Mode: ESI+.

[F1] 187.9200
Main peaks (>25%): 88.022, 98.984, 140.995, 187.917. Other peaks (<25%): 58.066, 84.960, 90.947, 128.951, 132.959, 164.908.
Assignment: Likely inorganic or metal-containing ion. Confidence 0.65. RT = 0.5 min

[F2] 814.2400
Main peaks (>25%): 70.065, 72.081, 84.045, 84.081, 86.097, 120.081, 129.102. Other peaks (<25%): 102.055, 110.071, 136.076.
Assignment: Fragments with one fitting formula: 136.076 C8H10NO+, 120.081 C8H10N+, 110.071 C5H8N3+, 102.055 C4H8NO2+, 86.097 C5H12N+, 84.081 C5H10N+, 84.045 C4H6NO+, 72.081 C4H10N+, 70.065 C4H8N+. RT = 3.8 min

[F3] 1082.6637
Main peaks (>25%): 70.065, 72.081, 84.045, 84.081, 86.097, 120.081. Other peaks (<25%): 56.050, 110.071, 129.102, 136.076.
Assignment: Fragments with one fitting formula: 136.076 C8H10NO+, 129.102 C6H13N2O+, 120.081 C8H10N+, 110.071 C5H8N3+, 86.097 C5H12N+, 84.081 C5H10N+, 84.045 C4H6NO+, 72.081 C4H10N+, 70.065 C4H8N+, 56.050 C3H6N+. RT = 4.5 min

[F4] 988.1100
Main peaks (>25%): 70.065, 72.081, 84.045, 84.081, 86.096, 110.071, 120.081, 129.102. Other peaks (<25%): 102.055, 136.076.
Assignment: Fragments with one fitting formula: 136.076 C8H10NO+, 129.102 C6H13N2O+, 120.081 C8H10N+, 110.071 C5H8N3+, 102.055 C4H8NO2+, 86.096 C5H12N+, 84.081 C5H10N+, 84.045 C4H6NO+, 72.081 C4H10N+, 70.065 C4H8N+. RT = 5.2 min

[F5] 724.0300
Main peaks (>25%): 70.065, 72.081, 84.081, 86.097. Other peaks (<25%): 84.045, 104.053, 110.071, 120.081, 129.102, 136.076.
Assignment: Fragments with one fitting formula: 136.076 C8H10NO+, 129.102 C6H13N2O+, 120.081 C8H10N+, 110.071 C5H8N3+, 86.097 C5H12N+, 84.081 C5H10N+, 84.045 C4H6NO+, 72.081 C4H10N+, 70.065 C4H8N+. RT = 5.3 min

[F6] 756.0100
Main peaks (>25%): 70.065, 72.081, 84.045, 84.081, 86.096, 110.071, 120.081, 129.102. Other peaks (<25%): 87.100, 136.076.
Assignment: Fragments with one fitting formula: 136.076 C8H10NO+, 129.102 C6H13N2O+, 120.081 C8H10N+, 110.071 C5H8N3+, 86.096 C5H12N+, 84.081 C5H10N+, 84.045 C4H6NO+, 72.081 C4H10N+, 70.065 C4H8N+. RT = 5.4 min

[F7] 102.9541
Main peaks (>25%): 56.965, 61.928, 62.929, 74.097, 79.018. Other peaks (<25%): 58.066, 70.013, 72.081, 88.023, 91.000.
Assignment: Likely inorganic or metal-containing ion. Confidence 0.80. RT = 11.9 min

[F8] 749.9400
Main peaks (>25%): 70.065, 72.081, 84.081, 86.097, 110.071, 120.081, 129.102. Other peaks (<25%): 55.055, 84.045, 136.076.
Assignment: Fragments with one fitting formula: 136.076 C8H10NO+, 129.102 C6H13N2O+, 120.081 C8H10N+, 110.071 C5H8N3+, 86.097 C5H12N+, 84.081 C5H10N+, 84.045 C4H6NO+, 72.081 C4H10N+, 70.065 C4H8N+, 55.055 C4H7+. RT = 12.0 min

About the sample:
Species: Mus musculus
Instrument: Q Exactive
Preparation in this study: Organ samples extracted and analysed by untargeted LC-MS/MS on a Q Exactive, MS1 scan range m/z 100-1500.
Material: lung
Sex: female
Dataset: ABX 3D Mouse Plates 22-28
Repository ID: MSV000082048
